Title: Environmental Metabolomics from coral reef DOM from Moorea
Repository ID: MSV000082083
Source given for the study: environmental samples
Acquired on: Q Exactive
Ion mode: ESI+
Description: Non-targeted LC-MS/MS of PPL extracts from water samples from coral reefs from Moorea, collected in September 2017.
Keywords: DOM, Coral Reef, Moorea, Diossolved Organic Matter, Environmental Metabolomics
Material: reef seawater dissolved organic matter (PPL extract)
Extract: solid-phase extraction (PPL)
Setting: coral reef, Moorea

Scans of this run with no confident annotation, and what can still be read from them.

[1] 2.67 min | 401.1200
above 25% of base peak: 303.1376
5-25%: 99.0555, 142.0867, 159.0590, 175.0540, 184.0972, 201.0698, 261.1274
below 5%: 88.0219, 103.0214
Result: Tentative formulas, best first: C17H25N2O5S2+ 0.24. Small ions: 142.0867 C7H12NO2+, 99.0555 C4H7N2O+.

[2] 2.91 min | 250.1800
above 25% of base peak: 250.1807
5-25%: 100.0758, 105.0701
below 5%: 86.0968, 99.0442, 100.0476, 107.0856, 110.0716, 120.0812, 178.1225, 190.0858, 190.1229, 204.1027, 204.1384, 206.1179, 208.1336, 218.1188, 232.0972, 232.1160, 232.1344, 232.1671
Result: C15H24NO2+; most likely C15H23NO2 as [M+H]+. No structure assigned. This scan alone may not settle the call. Confidence 0.78.
Peak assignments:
250.1807 C15H24NO2+ (precursor)
208.1336 C12H18NO2+ (loss of C3H6)
206.1179 C12H16NO2+ (loss of C3H8)
204.1384 C13H18NO+ (loss of C2H6O)
190.1229 C12H16NO+ (loss of C3H8O)
178.1225 C11H16NO+ (loss of C4H8O)
120.0812 C8H10N+
107.0856 C8H11+
105.0701 C8H9+
100.0758 C5H10NO+
99.0442 C5H7O2+
86.0968 C5H12N+

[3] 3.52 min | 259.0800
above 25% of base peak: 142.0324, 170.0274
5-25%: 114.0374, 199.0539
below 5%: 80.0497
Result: Ion formula probably C9H16NaO7+. This ion alone may not settle the call. Much of the strong signal is not assigned to this ion.

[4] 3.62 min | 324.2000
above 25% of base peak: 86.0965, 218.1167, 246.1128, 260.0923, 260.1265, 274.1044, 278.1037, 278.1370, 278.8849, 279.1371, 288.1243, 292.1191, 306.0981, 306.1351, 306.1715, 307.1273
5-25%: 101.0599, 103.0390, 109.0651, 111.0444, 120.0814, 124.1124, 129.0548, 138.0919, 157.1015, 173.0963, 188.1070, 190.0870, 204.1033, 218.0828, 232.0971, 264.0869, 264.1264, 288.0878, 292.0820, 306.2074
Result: Small ions: 138.0919 C8H12NO+, 124.1124 C8H14N+, 120.0814 C8H10N+, 111.0444 C6H7O2+, 109.0651 C7H9O+, 103.0390 C4H7O3+, 101.0599 C5H9O2+, 86.0965 C5H12N+.

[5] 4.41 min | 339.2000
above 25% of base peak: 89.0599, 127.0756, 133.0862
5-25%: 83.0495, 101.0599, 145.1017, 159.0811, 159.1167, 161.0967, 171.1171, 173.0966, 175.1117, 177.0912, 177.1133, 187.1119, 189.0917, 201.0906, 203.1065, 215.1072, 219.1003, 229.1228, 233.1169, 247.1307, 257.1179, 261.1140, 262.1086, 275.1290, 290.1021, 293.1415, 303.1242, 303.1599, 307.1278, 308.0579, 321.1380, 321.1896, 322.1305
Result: Small ions: 159.1167 C12H15+, 145.1017 C11H13+, 133.0862 C6H13O3+, 127.0756 C7H11O2+, 101.0599 C5H9O2+, 89.0599 C4H9O2+, 83.0495 C5H7O+.

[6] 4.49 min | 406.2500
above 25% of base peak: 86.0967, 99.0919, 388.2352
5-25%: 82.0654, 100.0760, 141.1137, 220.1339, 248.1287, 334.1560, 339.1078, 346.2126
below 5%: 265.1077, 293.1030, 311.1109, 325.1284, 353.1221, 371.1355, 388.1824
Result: Small ions: 141.1137 C6H13N4+, 100.0760 C5H10NO+, 99.0919 C5H11N2+, 86.0967 C5H12N+, 82.0654 C5H8N+.

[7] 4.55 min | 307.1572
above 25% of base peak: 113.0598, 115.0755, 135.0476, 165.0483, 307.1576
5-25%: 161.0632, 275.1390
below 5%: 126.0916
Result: Small ions: 115.0755 C6H11O2+, 113.0598 C6H9O2+.

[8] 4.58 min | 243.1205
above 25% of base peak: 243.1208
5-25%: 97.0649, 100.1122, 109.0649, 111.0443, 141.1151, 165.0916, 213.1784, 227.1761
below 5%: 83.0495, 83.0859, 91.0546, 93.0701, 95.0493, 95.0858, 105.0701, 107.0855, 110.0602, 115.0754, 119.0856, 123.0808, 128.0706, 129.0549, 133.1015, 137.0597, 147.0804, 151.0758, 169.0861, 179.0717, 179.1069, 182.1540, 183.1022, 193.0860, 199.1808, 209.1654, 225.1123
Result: Composition C10H20NaO5+; not identified further. This ion alone may not settle the call.

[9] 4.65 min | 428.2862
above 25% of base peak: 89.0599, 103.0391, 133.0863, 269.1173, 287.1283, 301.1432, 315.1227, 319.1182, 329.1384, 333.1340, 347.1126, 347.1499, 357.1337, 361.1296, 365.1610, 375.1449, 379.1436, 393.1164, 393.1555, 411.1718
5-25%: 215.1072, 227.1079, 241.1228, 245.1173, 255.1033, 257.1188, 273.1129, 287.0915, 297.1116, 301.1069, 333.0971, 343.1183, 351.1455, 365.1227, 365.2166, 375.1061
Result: Composition C19H42NO9+; not identified further. This scan alone may not settle the call. Much of the strong signal is not assigned to this ion.

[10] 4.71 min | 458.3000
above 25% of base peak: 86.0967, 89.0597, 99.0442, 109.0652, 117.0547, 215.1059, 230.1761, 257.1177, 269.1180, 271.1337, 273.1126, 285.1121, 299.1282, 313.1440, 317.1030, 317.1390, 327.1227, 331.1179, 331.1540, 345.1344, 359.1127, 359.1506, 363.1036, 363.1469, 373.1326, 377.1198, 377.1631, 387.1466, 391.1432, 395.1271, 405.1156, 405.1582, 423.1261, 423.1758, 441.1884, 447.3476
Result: Ion formula probably C24H41N3NaO4+. This ion alone may not settle the call. Much of the strong signal is not assigned to this ion.

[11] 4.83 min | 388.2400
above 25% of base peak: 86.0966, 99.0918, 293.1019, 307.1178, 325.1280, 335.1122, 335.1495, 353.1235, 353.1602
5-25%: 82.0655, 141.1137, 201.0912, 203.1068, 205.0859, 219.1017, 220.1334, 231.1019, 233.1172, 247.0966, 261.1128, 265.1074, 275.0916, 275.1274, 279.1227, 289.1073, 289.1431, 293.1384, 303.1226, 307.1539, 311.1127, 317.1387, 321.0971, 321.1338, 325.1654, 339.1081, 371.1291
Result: Small ions: 141.1137 C6H13N4+, 99.0918 C5H11N2+, 86.0966 C5H12N+, 82.0655 C5H8N+.

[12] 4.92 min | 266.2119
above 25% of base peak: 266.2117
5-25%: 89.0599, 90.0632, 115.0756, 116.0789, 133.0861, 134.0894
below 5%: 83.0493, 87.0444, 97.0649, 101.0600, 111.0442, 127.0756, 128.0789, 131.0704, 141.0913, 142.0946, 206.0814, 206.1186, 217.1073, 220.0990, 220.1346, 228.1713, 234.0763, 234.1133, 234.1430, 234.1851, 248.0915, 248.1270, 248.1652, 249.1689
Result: Ion formula probably C16H28NO2+.

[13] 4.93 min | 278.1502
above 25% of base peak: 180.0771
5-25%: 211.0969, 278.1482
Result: Tentative formulas, best first: C14H20N3O3+ 0.49.

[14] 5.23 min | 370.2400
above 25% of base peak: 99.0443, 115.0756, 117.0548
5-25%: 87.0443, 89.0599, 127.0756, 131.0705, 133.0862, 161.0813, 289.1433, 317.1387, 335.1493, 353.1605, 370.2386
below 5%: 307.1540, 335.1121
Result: Small ions: 161.0813 C7H13O4+, 133.0862 C6H13O3+, 131.0705 C6H11O3+, 127.0756 C7H11O2+, 117.0548 C5H9O3+, 115.0756 C6H11O2+, 99.0443 C5H7O2+, 89.0599 C4H9O2+, 87.0443 C4H7O2+.

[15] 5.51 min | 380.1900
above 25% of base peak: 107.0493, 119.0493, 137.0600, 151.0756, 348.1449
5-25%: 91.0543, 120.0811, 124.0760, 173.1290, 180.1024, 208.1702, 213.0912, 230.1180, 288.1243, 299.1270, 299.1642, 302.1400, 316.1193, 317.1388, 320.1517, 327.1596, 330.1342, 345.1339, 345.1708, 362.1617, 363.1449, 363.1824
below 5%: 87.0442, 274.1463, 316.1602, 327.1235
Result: Tentative formulas, best first: C20H30NO4S+ 0.31. Small ions: 173.1290 C8H17N2O2+, 124.0760 C7H10NO+, 120.0811 C8H10N+, 107.0493 C7H7O+, 91.0543 C7H7+.

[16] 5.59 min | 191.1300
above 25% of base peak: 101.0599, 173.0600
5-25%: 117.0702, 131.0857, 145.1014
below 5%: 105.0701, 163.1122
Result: Small ions: 145.1014 C11H13+, 131.0857 C10H11+, 117.0702 C9H9+.
